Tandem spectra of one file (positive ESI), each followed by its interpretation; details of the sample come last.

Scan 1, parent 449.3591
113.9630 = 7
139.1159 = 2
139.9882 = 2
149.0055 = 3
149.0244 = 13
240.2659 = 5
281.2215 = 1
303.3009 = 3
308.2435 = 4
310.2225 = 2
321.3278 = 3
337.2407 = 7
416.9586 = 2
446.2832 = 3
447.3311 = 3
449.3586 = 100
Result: Tentative composition C26H50NaO4+. Another ion of the same compound would help confirm this. Retention time: 551 s.

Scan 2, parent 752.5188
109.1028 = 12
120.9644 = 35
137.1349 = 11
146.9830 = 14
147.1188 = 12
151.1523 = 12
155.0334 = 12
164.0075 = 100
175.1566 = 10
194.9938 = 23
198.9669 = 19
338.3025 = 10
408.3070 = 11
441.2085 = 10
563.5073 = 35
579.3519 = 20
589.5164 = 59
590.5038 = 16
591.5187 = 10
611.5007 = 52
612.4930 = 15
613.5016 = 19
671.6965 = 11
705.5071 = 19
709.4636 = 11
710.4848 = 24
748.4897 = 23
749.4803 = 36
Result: Ion C40H76NNaO8P+, likely [M+Na]+ of C40H76NO8P; structure open. Retention time: 549 s.

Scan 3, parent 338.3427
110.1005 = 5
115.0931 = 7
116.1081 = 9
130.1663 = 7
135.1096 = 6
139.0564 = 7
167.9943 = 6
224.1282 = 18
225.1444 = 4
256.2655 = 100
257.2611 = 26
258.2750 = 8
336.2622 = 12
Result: The ion is C22H44NO+. This scan alone may not settle the call. Retention time: 549 s.

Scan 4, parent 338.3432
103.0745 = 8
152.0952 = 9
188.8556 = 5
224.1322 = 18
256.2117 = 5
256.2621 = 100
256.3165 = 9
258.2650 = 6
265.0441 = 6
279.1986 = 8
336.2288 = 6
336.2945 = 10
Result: Tentatively N-cyclohexylhexadecanamide, CCCCCCCCCCCCCCCC(=O)NC1CCCCC1 or a related isomer (C22H43NO, [M+H]+). Class: Fatty Acyls. This scan alone may not settle the call. Retention time: 567 s.
Possible structures for C22H43NO [M+H]+ (probability): N-cyclohexylhexadecanamide, CCCCCCCCCCCCCCCC(=O)NC1CCCCC1: 67% | not listed: 33%

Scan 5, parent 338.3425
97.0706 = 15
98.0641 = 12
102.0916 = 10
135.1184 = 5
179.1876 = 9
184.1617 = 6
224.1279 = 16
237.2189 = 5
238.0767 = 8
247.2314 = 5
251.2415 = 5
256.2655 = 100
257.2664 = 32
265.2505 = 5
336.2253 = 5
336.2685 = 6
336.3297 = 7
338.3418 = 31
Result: The ion is C22H44NO+. This scan alone may not settle the call. Retention time: 557 s.

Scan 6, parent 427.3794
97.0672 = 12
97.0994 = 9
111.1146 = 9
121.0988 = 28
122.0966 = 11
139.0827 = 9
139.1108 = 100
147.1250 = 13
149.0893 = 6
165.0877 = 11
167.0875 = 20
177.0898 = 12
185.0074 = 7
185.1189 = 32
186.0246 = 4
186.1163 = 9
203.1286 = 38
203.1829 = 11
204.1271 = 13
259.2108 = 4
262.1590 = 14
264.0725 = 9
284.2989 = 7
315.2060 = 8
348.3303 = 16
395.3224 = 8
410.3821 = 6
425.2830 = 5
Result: Tentative composition C26H51O4+. This scan alone may not settle the call. Retention time: 552 s.

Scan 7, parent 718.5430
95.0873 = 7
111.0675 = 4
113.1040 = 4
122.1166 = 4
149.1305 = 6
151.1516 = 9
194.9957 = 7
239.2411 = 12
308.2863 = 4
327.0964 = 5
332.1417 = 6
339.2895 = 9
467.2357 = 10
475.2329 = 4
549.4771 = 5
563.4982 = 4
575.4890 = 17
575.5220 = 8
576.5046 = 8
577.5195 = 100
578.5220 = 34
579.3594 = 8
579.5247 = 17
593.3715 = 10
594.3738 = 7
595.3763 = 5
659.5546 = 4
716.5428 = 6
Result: Ion C39H77NO8P+, likely [M+H]+ of C39H76NO8P; structure open. Class: Glycerophospholipids. This scan alone may not settle the call. Retention time: 552 s.

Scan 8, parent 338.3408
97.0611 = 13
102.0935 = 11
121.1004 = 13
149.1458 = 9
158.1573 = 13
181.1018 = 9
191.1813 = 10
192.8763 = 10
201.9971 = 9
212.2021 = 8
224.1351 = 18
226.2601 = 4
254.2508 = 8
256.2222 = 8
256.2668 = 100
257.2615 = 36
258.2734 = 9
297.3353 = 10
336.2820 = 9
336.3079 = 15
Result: Tentative composition C22H44NO+. Much of the strong signal is not assigned to this ion. Retention time: 566 s.

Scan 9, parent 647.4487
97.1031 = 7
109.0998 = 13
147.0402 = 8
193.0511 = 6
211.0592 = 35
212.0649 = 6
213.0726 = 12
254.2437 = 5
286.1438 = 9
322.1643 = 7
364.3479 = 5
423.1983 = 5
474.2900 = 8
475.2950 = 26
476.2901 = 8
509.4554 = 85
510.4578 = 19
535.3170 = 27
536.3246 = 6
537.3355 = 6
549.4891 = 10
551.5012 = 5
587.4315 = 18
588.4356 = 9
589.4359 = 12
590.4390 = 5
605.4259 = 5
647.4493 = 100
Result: Ion C36H64NaO8+, likely [M+Na]+ of C36H64O8; structure open. This scan alone may not settle the call. Retention time: 568 s.

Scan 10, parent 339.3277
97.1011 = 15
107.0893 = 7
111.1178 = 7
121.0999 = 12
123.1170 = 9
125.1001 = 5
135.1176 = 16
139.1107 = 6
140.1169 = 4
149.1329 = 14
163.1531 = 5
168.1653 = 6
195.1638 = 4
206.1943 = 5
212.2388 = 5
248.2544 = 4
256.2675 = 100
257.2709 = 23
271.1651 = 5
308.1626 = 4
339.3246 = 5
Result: Small ions: 135.1176 C10H15+, 123.1170 C9H15+, 111.1178 C8H15+, 97.1011 C7H13+. Retention time: 557 s.

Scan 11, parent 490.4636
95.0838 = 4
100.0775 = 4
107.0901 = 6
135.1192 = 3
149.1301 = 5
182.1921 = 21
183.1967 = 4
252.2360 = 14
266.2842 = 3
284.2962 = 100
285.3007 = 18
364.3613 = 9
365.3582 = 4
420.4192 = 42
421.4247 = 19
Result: Formula candidates: C32H60NO2+ (53% of fragment height). Retention time: 556 s.

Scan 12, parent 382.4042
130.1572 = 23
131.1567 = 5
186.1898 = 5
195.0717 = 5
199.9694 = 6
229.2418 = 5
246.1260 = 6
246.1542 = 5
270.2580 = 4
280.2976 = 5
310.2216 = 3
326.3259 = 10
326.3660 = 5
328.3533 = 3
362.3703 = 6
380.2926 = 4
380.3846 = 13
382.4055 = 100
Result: Tentative composition C25H52NO+. Retention time: 570 s.

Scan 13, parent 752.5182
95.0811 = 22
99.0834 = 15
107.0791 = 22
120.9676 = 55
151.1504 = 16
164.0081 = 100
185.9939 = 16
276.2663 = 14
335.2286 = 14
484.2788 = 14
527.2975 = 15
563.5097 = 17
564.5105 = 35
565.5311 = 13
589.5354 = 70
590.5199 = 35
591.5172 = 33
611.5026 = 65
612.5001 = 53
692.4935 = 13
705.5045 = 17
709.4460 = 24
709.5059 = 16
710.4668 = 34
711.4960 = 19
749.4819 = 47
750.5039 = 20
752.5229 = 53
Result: Tentative composition C40H76NNaO8P+. Retention time: 548 s.

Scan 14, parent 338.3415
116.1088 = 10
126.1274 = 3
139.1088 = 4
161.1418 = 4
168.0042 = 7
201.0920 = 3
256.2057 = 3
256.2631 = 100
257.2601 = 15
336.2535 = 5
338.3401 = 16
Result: Ion C22H44NO+, likely [M+H]+ of C22H43NO; structure open. This scan alone may not settle the call. Retention time: 548 s.
Possible structures for C22H43NO [M+H]+ (probability): N-cyclohexylhexadecanamide, CCCCCCCCCCCCCCCC(=O)NC1CCCCC1: 31% | not listed: 69%

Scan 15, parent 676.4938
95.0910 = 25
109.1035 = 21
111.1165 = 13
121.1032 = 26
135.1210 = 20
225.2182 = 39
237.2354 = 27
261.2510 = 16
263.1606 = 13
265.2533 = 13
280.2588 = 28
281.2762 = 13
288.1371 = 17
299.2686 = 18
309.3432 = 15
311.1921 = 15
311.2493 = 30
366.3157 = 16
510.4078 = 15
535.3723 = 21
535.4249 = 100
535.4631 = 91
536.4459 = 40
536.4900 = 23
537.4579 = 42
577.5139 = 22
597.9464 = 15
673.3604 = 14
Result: Probably PE 31:1, C36H70NO8P, as [M+H]+. Retention time: 571 s.

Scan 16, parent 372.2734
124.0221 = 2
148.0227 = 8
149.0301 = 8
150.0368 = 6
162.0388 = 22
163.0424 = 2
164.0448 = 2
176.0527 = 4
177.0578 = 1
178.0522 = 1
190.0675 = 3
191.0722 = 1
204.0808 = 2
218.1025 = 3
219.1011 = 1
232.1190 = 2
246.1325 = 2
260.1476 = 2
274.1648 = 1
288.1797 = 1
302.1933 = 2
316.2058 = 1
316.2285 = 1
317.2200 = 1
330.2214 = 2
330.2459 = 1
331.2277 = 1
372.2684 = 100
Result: The ion is C24H38NS+. Retention time: 564 s.

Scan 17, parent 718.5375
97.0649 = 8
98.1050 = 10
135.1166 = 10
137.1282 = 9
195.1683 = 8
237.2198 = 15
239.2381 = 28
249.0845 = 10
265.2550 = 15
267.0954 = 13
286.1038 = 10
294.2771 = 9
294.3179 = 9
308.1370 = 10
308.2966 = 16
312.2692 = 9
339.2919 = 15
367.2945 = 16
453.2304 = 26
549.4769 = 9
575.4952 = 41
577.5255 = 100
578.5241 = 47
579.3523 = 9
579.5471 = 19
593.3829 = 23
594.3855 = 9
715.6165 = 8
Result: The ion is C39H77NO8P+. Retention time: 551 s.

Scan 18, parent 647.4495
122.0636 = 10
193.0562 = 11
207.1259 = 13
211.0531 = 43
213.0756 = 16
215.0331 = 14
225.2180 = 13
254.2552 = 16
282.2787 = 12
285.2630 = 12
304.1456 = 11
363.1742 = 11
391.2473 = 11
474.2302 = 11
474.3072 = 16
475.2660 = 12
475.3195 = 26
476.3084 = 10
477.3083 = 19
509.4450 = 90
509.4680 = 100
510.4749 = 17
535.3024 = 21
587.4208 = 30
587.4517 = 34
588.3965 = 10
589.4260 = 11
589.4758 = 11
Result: Tentative composition C36H64NaO8+. This scan alone may not settle the call. Retention time: 567 s.

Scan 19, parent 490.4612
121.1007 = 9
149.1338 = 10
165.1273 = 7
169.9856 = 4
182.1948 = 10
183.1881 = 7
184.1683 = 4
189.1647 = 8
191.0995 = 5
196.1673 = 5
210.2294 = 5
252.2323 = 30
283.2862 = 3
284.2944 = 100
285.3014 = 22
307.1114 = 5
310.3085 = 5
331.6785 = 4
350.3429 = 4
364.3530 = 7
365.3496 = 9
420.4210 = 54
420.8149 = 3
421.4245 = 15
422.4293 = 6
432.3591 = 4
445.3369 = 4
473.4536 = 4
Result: Tentative composition C32H60NO2+. Retention time: 557 s.

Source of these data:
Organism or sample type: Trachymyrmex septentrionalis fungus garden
Mass spectrometer: maXis
Preparation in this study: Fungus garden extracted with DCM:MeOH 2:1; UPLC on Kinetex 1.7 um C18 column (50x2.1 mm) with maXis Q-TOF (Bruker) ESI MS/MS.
Sample metadata: method: C18 UHPLC, maXis Q-TOF ESI; extract: DCM:MeOH 2:1; material: fungus garden
Title: 20180213 NSF FGA metadata MassIVE
